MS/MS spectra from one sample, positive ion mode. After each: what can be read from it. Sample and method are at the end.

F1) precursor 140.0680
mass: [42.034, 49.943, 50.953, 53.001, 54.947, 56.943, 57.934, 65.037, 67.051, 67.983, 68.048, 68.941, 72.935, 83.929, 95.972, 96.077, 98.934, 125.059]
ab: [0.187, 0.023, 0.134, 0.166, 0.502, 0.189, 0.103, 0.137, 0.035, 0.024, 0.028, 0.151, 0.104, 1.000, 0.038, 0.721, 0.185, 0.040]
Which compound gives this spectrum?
Likely inorganic or metal-containing ion. This scan alone may not settle the call. Estimated probability 0.78.

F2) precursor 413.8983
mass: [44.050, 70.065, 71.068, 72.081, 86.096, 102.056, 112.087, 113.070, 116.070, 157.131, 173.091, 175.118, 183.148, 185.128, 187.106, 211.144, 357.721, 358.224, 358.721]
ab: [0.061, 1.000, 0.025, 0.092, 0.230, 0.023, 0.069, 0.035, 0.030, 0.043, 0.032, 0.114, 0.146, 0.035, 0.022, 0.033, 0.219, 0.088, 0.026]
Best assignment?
By mass alone: 86.096 C5H12N+, 72.081 C4H10N+, 70.065 C4H8N+, 44.050 C2H6N+.

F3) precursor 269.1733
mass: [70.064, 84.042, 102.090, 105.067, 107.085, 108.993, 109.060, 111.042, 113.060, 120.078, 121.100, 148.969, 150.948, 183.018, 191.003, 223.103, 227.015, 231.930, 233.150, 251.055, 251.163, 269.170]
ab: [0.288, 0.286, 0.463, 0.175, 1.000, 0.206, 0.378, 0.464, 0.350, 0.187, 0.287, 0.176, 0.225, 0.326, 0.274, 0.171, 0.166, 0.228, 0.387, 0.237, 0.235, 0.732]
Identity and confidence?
Neutral losses: H2O to 251.163. By mass alone: 107.085 C8H11+, 70.064 C4H8N+.

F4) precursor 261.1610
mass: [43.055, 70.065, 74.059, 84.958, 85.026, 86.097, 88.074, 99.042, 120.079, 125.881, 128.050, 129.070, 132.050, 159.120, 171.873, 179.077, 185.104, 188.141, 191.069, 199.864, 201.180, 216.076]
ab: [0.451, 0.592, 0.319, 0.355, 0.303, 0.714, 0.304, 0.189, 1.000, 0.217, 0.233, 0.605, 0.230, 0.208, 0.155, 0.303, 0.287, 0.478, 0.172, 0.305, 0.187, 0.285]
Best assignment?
By mass alone: 129.070 C10H9+, 128.050 C9H6N+, 86.097 C5H12N+, 74.059 C3H8NO+, 70.065 C4H8N+, 43.055 C3H7+.

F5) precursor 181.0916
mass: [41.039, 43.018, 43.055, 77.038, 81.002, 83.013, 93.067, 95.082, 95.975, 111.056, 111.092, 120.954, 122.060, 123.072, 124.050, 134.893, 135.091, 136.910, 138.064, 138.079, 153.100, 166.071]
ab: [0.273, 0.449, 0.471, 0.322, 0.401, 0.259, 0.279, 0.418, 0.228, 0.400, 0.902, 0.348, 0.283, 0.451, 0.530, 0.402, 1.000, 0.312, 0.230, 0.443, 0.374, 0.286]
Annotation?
By mass alone: 43.055 C3H7+.

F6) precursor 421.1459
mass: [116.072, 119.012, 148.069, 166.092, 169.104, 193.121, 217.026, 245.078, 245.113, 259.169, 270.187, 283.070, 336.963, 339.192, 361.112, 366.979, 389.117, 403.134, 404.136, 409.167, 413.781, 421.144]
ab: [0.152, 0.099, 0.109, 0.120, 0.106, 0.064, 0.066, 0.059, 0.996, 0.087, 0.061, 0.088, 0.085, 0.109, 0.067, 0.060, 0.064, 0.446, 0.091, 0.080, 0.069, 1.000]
label: [null, null, null, null, null, null, null, "C12H14NaO4+", "C13H18NaO3+", "C17H23O2+", null, null, null, null, null, null, "C18H22NaO8+ loss of CH4O", "C19H24NaO8+ loss of H2O", null, null, null, "precursor"]
Identity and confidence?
Best ion formula, uncertain: C19H26NaO9+. Estimated probability 0.57.

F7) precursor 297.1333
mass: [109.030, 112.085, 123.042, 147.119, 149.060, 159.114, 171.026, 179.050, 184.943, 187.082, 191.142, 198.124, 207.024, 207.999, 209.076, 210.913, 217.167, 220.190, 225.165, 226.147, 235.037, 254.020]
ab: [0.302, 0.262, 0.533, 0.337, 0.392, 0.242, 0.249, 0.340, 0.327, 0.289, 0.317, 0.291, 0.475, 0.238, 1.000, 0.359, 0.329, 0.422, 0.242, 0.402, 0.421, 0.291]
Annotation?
Neutral losses: HPO3 to 217.167.

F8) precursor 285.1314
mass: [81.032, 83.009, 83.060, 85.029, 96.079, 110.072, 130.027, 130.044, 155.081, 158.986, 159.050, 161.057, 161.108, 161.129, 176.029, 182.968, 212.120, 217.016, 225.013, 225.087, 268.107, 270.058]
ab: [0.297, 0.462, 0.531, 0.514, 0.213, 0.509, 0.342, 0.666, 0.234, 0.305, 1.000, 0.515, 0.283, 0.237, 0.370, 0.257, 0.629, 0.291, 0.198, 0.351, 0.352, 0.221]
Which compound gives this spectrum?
By mass alone: 85.029 C4H5O2+.

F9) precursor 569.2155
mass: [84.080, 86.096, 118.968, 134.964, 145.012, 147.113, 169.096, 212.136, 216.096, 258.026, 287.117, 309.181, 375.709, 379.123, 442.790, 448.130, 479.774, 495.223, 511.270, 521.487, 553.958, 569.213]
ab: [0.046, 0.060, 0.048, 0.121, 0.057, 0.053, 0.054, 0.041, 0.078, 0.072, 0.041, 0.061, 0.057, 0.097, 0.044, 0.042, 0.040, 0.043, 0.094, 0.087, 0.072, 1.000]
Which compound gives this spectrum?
By mass alone: 86.096 C5H12N+, 84.080 C5H10N+.

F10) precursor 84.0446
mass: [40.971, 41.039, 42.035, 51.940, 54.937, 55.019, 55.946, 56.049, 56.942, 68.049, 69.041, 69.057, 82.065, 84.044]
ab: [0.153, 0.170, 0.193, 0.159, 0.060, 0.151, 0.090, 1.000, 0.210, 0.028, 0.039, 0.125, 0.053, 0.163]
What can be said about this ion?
Neutral losses: CO to 56.049, C2H2O to 42.035, HNCO to 41.039. By mass alone: 56.049 C3H6N+, 55.019 C3H3O+, 42.035 C2H4N+, 41.039 C3H5+. Candidate ion formulas, none certain: C4H6NO+ (48% of fragment height).

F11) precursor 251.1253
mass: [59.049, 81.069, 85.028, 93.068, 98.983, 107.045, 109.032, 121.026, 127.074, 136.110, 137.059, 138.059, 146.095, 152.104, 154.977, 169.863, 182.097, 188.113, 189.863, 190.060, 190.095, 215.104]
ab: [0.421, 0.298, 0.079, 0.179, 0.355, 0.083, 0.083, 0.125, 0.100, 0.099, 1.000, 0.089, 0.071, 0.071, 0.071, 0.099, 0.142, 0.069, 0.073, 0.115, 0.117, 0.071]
label: ["C3H7O+", "C6H9+", "C4H5O2+", null, null, "C5H8NaO+", null, "C5H6NaO2+", null, null, "C8H9O2+", null, null, null, null, null, null, null, null, null, null, null]
Annotation?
Best ion formula, uncertain: C12H20NaO4+. Estimated probability 0.80.

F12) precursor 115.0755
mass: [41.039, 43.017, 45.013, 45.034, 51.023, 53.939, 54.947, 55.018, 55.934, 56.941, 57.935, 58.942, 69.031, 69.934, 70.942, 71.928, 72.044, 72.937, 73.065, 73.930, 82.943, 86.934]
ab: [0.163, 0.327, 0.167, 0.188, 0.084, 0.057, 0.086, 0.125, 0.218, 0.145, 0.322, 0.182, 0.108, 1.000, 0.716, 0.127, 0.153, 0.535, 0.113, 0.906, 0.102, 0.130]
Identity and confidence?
Best ion formula, uncertain: C6H11O2+. This spectrum alone may not be enough to confirm it. Some main peaks are unassigned, so the spectrum may be mixed.

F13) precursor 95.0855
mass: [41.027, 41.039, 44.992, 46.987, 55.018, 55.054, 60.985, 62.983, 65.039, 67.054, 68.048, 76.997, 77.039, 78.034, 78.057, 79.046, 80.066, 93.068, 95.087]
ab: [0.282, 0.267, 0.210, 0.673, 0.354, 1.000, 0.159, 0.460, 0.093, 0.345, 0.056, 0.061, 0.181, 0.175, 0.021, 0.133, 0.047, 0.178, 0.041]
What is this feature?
Best ion formula, uncertain: C7H11+. This spectrum alone may not be enough to confirm it. Some main peaks are unassigned, so the spectrum may be mixed.

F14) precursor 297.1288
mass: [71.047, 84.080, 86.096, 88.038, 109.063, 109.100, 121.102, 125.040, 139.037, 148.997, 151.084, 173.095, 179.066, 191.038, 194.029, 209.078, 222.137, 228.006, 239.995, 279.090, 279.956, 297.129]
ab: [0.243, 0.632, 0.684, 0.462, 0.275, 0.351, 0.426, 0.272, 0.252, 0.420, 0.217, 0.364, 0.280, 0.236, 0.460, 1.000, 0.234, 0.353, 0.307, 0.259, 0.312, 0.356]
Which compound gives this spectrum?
By mass alone: 121.102 C9H13+, 88.038 C3H6NO2+, 86.096 C5H12N+, 84.080 C5H10N+.

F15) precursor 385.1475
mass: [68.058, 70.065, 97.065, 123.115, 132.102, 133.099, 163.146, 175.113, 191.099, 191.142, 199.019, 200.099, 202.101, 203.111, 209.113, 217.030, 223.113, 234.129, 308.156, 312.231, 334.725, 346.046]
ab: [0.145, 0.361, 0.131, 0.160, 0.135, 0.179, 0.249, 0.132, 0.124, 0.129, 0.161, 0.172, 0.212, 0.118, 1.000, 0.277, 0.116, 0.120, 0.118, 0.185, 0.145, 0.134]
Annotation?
By mass alone: 70.065 C4H8N+.

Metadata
Species: Homo sapiens
MS platform: 6545 Q-TOF LC/MS
Dataset: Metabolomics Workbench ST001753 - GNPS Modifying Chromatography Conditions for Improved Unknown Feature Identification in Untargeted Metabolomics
